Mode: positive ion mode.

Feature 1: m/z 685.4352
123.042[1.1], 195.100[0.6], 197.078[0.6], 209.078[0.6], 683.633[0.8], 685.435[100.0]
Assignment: Ion formula C42H63NaO4P+; adduct and structure open. Another ion of the same compound would help confirm this. Retention time: 701 s.

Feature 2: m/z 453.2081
123.041[93.8] (C5H8NaO2+), 181.084[54.7] (C8H14NaO3+), 193.083[62.0] (C9H14NaO3+), 209.081[100.0] (C11H13O4+), 223.094[50.5] (C10H16NaO4+), 235.129[63.4] (C12H20NaO3+), 251.124[52.5] (C12H20NaO4+), 265.101[31.3], 451.202[34.1], 453.208[44.5]
Assignment: Likely formula C21H34O9 ([M+Na]+, ion C21H34NaO9+). A better scan would help confirm this. Retention time: 703 s.

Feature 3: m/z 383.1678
121.062[31.8] (C6H10NaO+), 123.041[100.0] (C5H8NaO2+), 124.049[23.5], 137.057[44.5] (C6H10NaO2+), 181.083[26.5] (C8H14NaO3+), 209.078[45.1] (C9H14NaO4+), 237.108[25.3], 251.094[22.7], 255.119[41.9] (C11H20NaO5+), 381.188[51.0]
Assignment: Likely formula C17H28O8 ([M+Na]+, ion C17H28NaO8+). Retention time: 708 s.

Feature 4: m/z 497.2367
123.041[100.0] (C5H8NaO2+), 137.058[44.2] (C6H10NaO2+), 181.083[92.7] (C8H14NaO3+), 193.080[41.2], 195.100[42.6] (C9H16NaO3+), 197.077[56.3], 209.078[46.4] (C9H14NaO4+), 223.095[46.4] (C12H15O4+), 237.114[39.3], 239.088[37.6] (C10H16NaO5+)
Assignment: Likely formula C23H38O10 ([M+Na]+, ion C23H38NaO10+). A better scan would help confirm this. Retention time: 710 s.

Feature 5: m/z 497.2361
123.040[100.0], 137.059[53.8] (C8H9O2+), 179.068[86.2] (C8H12NaO3+), 181.084[84.4] (C8H14NaO3+), 193.083[69.1] (C9H14NaO3+), 195.101[100.0] (C11H15O3+), 209.081[59.2] (C11H13O4+), 223.096[52.2] (C12H15O4+), 235.131[61.3] (C12H20NaO3+), 495.267[57.1]
Assignment: Likely formula C23H38O10 ([M+Na]+, ion C23H38NaO10+). A better scan would help confirm this. Retention time: 716 s.

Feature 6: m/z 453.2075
123.040[74.7], 163.073[44.1] (C8H12NaO2+), 179.069[46.6], 181.085[48.2] (C10H13O3+), 195.102[46.8], 209.077[100.0] (C9H14NaO4+), 223.092[54.3] (C10H16NaO4+), 309.132[43.4], 451.226[37.9], 453.205[43.8] (precursor)
Assignment: Ion formula probably C21H34NaO9+. A better scan would help confirm this. Retention time: 721 s.

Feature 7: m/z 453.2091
123.040[41.8], 163.073[38.1] (C8H12NaO2+), 181.084[49.8] (C8H14NaO3+), 193.083[99.8] (C9H14NaO3+), 205.085[39.0] (C12H13O3+), 209.080[100.0] (C11H13O4+), 221.116[38.4] (C13H17O3+), 223.096[39.2] (C12H15O4+), 237.109[67.9] (C11H18NaO4+), 393.221[42.9]
Assignment: Ion formula probably C21H34NaO9+. A better scan would help confirm this. Retention time: 722 s.

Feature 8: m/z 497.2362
123.041[100.0] (C5H8NaO2+), 137.057[40.9] (C6H10NaO2+), 177.088[28.8] (C9H14NaO2+), 179.069[32.1] (C10H11O3+), 181.083[32.9] (C8H14NaO3+), 197.077[48.3] (C8H14NaO4+), 237.110[46.3] (C11H18NaO4+), 253.140[27.3] (C12H22NaO4+), 255.119[30.2] (C11H20NaO5+), 495.256[52.6]
Assignment: Likely formula C23H38O10 ([M+Na]+, ion C23H38NaO10+). A better scan would help confirm this. Retention time: 731 s.

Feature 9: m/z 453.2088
123.040[65.7], 163.073[52.4] (C8H12NaO2+), 177.087[39.7] (C9H14NaO2+), 179.068[67.8] (C8H12NaO3+), 209.078[100.0] (C9H14NaO4+), 223.095[49.5] (C12H15O4+), 251.130[46.8], 267.119[55.4] (C12H20NaO5+), 451.238[46.8], 451.268[58.4]
Assignment: Ion formula probably C21H34NaO9+. A better scan would help confirm this. Retention time: 731 s.

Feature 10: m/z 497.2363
123.041[100.0] (C5H8NaO2+), 137.056[29.0], 158.965[50.6], 165.055[33.2] (C9H9O3+), 181.084[52.7] (C8H14NaO3+), 209.079[43.4], 235.132[46.9] (C14H19O3+), 237.109[36.5] (C11H18NaO4+), 253.104[56.2] (C11H18NaO5+), 267.122[34.6] (C14H19O5+)
Assignment: Likely formula C23H38O10 ([M+Na]+, ion C23H38NaO10+). A better scan would help confirm this. Retention time: 735 s.

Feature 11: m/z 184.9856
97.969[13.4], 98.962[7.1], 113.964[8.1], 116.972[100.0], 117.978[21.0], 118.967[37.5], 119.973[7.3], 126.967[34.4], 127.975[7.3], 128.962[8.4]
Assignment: Likely inorganic or metal-containing ion. Retention time: 745 s.

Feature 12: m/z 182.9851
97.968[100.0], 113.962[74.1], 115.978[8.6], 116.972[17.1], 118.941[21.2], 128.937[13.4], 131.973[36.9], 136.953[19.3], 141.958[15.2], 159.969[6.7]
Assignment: Likely inorganic or metal-containing ion. Retention time: 762 s.

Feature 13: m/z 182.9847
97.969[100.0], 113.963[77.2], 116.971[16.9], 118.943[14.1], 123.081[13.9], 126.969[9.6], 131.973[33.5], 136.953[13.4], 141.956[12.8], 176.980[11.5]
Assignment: Likely inorganic or metal-containing ion. Retention time: 767 s.

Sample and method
Acquired on: maXis
Sample metadata: run type: standard; material: synthetic N-acyl amide mixture from C19:0 fatty acid; method: LC-MS/MS positive mode, maXis Q-ToF
Project: Synthetic mixtures of acyl amides
